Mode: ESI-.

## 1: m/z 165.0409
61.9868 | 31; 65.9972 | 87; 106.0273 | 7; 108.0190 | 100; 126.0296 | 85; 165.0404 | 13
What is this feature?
Composition C6H5N4O2-; not identified further. RT 2.9 min. Collision energy 60.

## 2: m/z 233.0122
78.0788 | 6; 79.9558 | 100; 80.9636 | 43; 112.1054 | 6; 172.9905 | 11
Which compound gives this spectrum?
Likely inorganic or metal-containing ion. RT 2.9 min. Collision energy 60.

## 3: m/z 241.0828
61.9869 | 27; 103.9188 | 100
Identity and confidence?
Likely inorganic or metal-containing ion. RT 2.9 min. Collision energy 60.

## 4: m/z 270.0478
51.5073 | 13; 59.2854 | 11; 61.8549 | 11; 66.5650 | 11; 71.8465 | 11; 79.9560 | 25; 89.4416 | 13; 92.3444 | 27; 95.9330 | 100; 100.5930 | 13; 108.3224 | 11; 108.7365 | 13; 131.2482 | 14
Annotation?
Likely inorganic or metal-containing ion. RT 2.9 min. Collision energy 60.

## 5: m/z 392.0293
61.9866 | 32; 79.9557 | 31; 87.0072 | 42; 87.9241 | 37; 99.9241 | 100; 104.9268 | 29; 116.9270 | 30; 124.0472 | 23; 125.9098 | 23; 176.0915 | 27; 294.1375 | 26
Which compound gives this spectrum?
Likely inorganic or metal-containing ion. RT 2.8 min. Collision energy 60.

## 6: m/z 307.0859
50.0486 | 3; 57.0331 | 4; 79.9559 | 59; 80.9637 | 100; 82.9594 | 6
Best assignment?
Composition C12H19O7S-; not identified further. A better scan would help confirm this. RT 3.0 min. Collision energy 60.

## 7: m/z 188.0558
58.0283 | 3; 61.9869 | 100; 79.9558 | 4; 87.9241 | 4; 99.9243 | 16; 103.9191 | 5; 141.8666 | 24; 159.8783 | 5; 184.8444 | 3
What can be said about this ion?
Best ion formula, uncertain: C7H10NO5-. A better scan would help confirm this. RT 3.0 min. Collision energy 60.

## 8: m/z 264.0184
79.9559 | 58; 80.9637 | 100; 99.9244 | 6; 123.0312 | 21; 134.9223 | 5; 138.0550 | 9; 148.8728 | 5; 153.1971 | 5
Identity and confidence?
Likely inorganic or metal-containing ion. RT 2.8 min. Collision energy 60.

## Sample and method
Sample origin: Rattus norvegicus
Mass spectrometer: Thermo Q Exactive Orbitrap
Material: feces
Health: CCl4-induced liver fibrosis
Time: 2 weeks
Treatment: Rhododendron molle extract
Dose: 0.07875 g/kg body weight
Data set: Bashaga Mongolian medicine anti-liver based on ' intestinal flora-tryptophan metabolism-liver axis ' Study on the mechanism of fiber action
